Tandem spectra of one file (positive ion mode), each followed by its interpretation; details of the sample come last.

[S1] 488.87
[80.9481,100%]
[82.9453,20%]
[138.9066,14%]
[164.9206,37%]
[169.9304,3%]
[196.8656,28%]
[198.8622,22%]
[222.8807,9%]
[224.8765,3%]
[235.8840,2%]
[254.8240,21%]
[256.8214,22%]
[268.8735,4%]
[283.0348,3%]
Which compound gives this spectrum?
Reads as inorganic or metal-containing ion. Confidence 0.80. tR 0.6 min.

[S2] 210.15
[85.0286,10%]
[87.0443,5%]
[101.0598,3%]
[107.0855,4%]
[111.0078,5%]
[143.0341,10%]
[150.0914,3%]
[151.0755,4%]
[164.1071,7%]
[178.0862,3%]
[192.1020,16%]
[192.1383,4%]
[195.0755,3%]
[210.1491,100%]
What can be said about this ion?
By mass alone: 164.1071 C10H14NO+, 151.0755 C9H11O2+, 150.0914 C9H12NO+, 107.0855 C8H11+, 101.0598 C5H9O2+, 87.0443 C4H7O2+, 85.0286 C4H5O2+. Formula: undetermined. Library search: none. tR 1.5 min.

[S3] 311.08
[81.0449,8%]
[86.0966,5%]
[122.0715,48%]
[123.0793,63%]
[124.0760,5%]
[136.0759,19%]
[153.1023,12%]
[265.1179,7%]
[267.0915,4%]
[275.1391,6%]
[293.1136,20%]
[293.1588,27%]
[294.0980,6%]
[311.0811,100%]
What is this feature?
By mass alone: 153.1023 C8H13N2O+, 136.0759 C8H10NO+, 124.0760 C7H10NO+, 122.0715 C6H8N3+, 86.0966 C5H12N+, 81.0449 C4H5N2+. Formula: undetermined. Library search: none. tR 1.8 min.

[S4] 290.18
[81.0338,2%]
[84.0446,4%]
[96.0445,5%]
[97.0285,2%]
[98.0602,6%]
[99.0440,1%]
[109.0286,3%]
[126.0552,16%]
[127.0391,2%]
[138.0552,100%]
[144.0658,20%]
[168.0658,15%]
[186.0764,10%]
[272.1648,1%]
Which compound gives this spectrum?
By mass alone: 144.0658 C6H10NO3+, 98.0602 C5H8NO+. Formula: undetermined. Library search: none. tR 2.6 min.

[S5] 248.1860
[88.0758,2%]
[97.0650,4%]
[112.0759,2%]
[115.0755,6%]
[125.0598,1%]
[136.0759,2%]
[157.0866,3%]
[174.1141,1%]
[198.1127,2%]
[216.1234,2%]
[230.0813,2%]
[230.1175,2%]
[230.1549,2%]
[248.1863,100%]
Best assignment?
By mass alone: 115.0755 C6H11O2+, 88.0758 C4H10NO+. Formula: undetermined. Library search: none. tR 2.6 min.

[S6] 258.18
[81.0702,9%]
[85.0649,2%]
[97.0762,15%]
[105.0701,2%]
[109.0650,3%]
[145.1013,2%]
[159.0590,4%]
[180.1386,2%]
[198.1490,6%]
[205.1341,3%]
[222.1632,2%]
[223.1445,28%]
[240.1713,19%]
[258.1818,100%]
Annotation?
By mass alone: 109.0650 C7H9O+, 97.0762 C5H9N2+, 85.0649 C5H9O+, 81.0702 C6H9+. Formula: undetermined. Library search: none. tR 2.8 min.

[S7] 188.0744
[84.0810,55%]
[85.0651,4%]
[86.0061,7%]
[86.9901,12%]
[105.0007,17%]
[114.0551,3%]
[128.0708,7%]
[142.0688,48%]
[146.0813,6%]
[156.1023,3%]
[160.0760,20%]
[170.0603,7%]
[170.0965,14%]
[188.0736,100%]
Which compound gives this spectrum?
By mass alone: 156.1023 C8H14NO2+, 128.0708 C6H10NO2+, 114.0551 C5H8NO2+, 85.0651 C5H9O+, 84.0810 C5H10N+. Formula: undetermined. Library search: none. tR 3.1 min.

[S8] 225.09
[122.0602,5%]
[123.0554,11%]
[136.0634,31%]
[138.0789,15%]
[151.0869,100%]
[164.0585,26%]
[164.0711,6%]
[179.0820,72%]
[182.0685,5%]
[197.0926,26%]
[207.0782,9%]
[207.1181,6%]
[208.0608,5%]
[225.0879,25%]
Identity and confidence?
Formula: undetermined. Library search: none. tR 3.1 min.

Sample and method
Source given for the study: environmental samples
Acquired on: Q Exactive
Material: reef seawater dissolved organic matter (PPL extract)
Extract: solid-phase extraction (PPL)
Setting: coral reef, Moorea
Title: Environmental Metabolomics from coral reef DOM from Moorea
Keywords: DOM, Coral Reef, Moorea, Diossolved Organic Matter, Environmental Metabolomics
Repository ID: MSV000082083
